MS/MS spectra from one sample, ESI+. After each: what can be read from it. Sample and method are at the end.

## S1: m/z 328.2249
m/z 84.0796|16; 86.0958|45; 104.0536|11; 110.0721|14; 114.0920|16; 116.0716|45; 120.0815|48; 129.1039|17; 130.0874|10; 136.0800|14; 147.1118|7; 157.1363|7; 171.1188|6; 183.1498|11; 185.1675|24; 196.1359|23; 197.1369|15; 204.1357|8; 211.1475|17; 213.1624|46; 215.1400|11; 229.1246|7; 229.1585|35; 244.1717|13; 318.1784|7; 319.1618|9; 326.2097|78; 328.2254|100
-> C16H30N3O4+; most likely C16H29N3O4 as [M+H]+. No structure assigned. (p = 0.96). Retention time: 2.2 min.

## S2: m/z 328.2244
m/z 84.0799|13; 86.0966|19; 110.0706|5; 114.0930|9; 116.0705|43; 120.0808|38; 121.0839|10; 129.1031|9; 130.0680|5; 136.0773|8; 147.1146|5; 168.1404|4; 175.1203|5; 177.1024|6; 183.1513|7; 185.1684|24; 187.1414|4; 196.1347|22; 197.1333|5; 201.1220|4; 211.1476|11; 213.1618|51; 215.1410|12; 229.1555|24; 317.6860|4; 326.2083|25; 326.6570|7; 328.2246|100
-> Tentatively Ile-Val-Pro, CCC(C)C(N)C(=O)NC(C(=O)N1CCCC1C(=O)O)C(C)C or a related isomer (C16H29N3O4, [M+H]+). (p = 0.50). Retention time: 2.2 min.
Chance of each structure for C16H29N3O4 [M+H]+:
Leu-Val-Pro, CC(C)CC(N)C(=O)NC(C(=O)N1CCCC1C(=O)O)C(C)C 6%
Ile-Val-Pro, CCC(C)C(N)C(=O)NC(C(=O)N1CCCC1C(=O)O)C(C)C 6%
not listed 88%

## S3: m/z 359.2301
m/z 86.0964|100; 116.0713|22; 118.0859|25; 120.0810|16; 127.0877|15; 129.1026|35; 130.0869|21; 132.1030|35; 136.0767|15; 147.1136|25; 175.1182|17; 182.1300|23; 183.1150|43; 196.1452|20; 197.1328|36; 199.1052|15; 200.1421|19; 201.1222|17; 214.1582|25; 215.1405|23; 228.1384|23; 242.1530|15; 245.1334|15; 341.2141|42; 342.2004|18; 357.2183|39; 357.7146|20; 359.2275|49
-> Peaks explained: 183.1150 C9H15N2O2+, 147.1136 C6H15N2O2+, 132.1030 C6H14NO2+, 129.1026 C6H13N2O+, 118.0859 C5H12NO2+, 86.0964 C5H12N+. Best ion formula, uncertain: C16H31N4O5+. (p = 0.80). Retention time: 2.2 min.
Chance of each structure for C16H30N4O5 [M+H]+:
Leu-Asn-Ile, CCC(C)C(NC(=O)C(CC(N)=O)NC(=O)C(N)CC(C)C)C(=O)O 14%
CCC(C)C(NC(=O)C(NC(=O)CNC(=O)CN)C(C)CC)C(=O)O (in silico) 3%
not listed 83%

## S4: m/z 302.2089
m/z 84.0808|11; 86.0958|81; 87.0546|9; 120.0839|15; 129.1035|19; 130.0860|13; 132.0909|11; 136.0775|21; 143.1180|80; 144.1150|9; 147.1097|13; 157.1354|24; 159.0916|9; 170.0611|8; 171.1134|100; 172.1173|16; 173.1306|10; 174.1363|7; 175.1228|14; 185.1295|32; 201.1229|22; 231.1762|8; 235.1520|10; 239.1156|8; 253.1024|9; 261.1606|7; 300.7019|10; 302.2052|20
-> C14H28N3O4+; most likely C14H27N3O4 as [M+H]+. No structure assigned. A better scan would help confirm this. (p = 0.93). Retention time: 2.3 min.
Chance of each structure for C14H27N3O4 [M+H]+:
Ala-Leu-Val, CC(C)CC(NC(=O)C(C)N)C(=O)NC(C(=O)O)C(C)C 16%
Ala-Ile-Val, CCC(C)C(NC(=O)C(C)N)C(=O)NC(C(=O)O)C(C)C 8%
Ala-Val-Leu, CC(C)CC(NC(=O)C(NC(=O)C(C)N)C(C)C)C(=O)O 3%
not listed 73%

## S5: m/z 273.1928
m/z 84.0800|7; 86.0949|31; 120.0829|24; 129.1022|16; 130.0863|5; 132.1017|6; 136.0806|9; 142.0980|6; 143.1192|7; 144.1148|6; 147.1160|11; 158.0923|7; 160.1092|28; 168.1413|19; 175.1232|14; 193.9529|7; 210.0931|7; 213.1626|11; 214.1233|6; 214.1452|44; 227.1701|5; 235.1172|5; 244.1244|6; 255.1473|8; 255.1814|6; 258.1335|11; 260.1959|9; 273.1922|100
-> Mass differences fit H2O to 255.1814. C12H25N4O3+; most likely C12H24N4O3 as [M+H]+. No structure assigned. Class: Carboxylic acids and derivatives. A better scan would help confirm this. (p = 0.90). Retention time: 2.3 min.
Chance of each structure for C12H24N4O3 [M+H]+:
CCC(C)C(NC(=O)CCCCNC(=N)N)C(=O)O (in silico) 10%
CC(C)CC(NC(=O)CCCCNC(=N)N)C(=O)O (in silico) 6%
not listed 84%

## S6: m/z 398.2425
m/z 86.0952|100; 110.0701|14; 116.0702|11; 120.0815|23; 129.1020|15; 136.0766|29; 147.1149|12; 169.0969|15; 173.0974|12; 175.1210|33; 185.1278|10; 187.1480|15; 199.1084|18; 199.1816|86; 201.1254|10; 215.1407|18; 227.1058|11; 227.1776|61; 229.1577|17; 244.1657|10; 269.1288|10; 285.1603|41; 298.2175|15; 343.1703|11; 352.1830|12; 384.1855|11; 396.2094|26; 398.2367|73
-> Low-mass fragments fit 116.0702 C5H10NO2+, 86.0952 C5H12N+. Often a marker: 86.0952 (leucine or isoleucine immonium); isomers are possible. No formula scored well. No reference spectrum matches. Retention time: 2.3 min.

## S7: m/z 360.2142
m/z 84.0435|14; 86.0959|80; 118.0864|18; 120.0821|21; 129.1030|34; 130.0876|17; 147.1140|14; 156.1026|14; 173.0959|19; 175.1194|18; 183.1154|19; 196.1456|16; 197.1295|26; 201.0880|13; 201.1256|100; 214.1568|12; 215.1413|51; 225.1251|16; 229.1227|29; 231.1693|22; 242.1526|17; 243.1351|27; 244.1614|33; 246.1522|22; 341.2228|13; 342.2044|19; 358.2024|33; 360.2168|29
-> Mass differences fit H2O to 342.2044, C5H7NO3 to 231.1693, C6H10O4 to 214.1568. C16H30N3O6+; most likely C16H29N3O6 as [M+H]+. No structure assigned. (p = 0.72). Retention time: 2.3 min.
Chance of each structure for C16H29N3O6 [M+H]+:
Ile-Glu-Val, CCC(C)C(N)C(=O)NC(CCC(=O)O)C(=O)NC(C(=O)O)C(C)C 13%
CC(=O)NC(CO)C(=O)NC(CC(C)C)C(=O)NC(C(=O)O)C(C)C 10%
Leu-Glu-Val, CC(C)CC(N)C(=O)NC(CCC(=O)O)C(=O)NC(C(=O)O)C(C)C 7%
Glu-Ile-Val, CCC(C)C(NC(=O)C(N)CCC(=O)O)C(=O)NC(C(=O)O)C(C)C 5%
Glu-Leu-Val, CC(C)CC(NC(=O)C(N)CCC(=O)O)C(=O)NC(C(=O)O)C(C)C 4%
not listed 61%

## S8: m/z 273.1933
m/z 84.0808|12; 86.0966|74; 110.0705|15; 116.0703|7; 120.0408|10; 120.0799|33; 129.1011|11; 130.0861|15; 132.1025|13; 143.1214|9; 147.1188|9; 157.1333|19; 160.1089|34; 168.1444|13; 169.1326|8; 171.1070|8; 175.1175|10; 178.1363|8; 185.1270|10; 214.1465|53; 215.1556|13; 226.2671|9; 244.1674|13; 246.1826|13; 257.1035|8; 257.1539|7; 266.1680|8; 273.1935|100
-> Mass differences fit HCN to 246.1826. C12H25N4O3+; most likely C12H24N4O3 as [M+H]+. No structure assigned. Class: Carboxylic acids and derivatives. A better scan would help confirm this. (p = 0.93). Retention time: 2.3 min.
Chance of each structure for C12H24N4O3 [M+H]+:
CCC(C)C(NC(=O)CCCCNC(=N)N)C(=O)O (in silico) 11%
CC(C)CC(NC(=O)CCCCNC(=N)N)C(=O)O (in silico) 7%
not listed 82%

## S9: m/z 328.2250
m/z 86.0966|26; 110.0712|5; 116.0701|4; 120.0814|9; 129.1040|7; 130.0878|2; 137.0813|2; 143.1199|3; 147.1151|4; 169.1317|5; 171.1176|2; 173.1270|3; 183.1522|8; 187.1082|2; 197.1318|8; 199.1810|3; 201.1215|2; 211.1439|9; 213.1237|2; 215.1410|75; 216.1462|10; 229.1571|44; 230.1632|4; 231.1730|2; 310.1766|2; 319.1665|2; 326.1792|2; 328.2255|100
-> Fragments: 229.1571 C11H21N2O3+, 215.1410 C10H19N2O3+, 120.0814 C8H10N+, 86.0966 C5H12N+. Tentatively Ile-Pro-Val, CCC(C)C(N)C(=O)N1CCCC1C(=O)NC(C(=O)O)C(C)C or a related isomer (C16H29N3O4, [M+H]+). (p = 0.51). Retention time: 2.3 min.
Chance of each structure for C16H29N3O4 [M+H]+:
CCC(C)C(NC(=O)C1CCCN1C(=O)C(N)C(C)C)C(=O)O 24%
Diprotin B, CC(C)CC(NC(=O)C1CCCN1C(=O)C(N)C(C)C)C(=O)O 17%
Ile-Pro-Val, CCC(C)C(N)C(=O)N1CCCC1C(=O)NC(C(=O)O)C(C)C 7%
not listed 52%

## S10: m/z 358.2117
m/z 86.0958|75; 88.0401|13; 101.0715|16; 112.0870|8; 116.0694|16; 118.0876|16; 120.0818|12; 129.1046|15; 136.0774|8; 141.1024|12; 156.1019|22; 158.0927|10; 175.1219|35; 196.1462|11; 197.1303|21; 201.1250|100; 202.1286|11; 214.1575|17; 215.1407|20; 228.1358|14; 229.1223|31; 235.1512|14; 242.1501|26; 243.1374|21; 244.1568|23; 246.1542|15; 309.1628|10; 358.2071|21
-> Low-mass fragments fit 116.0694 C5H10NO2+, 101.0715 C4H9N2O+, 86.0958 C5H12N+. Often a marker: 86.0958 (leucine or isoleucine immonium); isomers are possible. No formula scored well. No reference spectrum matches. Retention time: 2.3 min.

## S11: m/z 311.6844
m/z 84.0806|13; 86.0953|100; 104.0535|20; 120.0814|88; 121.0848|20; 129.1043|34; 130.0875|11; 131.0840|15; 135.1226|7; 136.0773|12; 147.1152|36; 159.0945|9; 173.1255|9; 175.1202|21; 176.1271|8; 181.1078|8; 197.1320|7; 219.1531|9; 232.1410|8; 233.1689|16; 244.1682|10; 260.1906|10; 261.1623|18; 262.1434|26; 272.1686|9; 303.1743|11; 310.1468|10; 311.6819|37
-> Low-mass fragments fit 86.0953 C5H12N+, 84.0806 C5H10N+. Often a marker: 86.0953 (leucine or isoleucine immonium); isomers are possible. No formula scored well. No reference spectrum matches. Retention time: 2.3 min.

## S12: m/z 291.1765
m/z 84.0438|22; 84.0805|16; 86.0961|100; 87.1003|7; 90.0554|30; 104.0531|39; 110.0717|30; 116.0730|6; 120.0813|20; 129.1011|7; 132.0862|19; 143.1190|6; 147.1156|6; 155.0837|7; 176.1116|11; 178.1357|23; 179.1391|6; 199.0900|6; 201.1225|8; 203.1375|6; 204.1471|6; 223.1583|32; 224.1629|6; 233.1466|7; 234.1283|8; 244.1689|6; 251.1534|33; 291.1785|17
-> Best ion formula, uncertain: C13H27N2O3S+. A better scan would help confirm this. (p = 0.55). Retention time: 2.4 min.

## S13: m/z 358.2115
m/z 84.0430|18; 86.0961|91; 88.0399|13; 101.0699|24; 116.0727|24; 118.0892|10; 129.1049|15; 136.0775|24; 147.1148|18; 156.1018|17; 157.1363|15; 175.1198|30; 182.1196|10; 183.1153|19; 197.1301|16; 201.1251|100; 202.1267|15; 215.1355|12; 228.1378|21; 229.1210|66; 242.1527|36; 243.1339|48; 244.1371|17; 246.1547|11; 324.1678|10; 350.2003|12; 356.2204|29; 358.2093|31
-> Low-mass fragments fit 116.0727 C5H10NO2+, 101.0699 C4H9N2O+, 86.0961 C5H12N+. Often a marker: 86.0961 (leucine or isoleucine immonium); isomers are possible. No formula scored well. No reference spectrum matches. Retention time: 2.4 min.

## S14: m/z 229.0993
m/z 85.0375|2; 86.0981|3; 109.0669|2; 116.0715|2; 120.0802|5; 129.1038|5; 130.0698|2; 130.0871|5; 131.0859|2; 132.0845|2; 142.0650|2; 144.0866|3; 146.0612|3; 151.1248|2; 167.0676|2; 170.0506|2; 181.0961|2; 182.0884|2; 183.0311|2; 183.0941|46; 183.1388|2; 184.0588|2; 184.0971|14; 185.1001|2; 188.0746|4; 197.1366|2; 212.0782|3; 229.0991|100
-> Mass differences fit CH2O2 to 183.0941. [M+H]+ of C13H12N2O2; best candidate, uncertain: CC1=NC(C(=O)O)Cc2c1[nH]c1ccccc21. A better scan would help confirm this. (p = 0.67). Retention time: 2.4 min.
Chance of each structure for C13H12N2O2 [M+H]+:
CC1=NC(C(=O)O)Cc2c1[nH]c1ccccc21 67%
not listed 33%

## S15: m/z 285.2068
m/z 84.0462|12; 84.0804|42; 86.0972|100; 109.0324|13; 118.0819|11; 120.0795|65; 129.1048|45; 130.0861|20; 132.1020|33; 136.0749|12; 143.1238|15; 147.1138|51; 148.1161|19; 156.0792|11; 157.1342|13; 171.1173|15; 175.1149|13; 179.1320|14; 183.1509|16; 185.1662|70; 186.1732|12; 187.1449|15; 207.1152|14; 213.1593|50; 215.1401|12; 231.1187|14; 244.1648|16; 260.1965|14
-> Low-mass fragments fit 86.0972 C5H12N+, 84.0804 C5H10N+, 84.0462 C4H6NO+. Often a marker: 86.0972 (leucine or isoleucine immonium), 84.0804 (lysine or pipecolate immonium); isomers are possible. No formula scored well. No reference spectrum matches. Retention time: 2.4 min.

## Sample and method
Sample origin: Mus musculus
Instrument: maXis
Sample metadata: antibiotics: none; extract: ethanol-water (9:1); time: 11 months; health: obese, CD8KO; method: reverse phase C18, ESI positive, maXis Impact HD; strain: C57Bl/6; genotype: Cd8a knockout; treatment: high-fat diet; material: feces
Data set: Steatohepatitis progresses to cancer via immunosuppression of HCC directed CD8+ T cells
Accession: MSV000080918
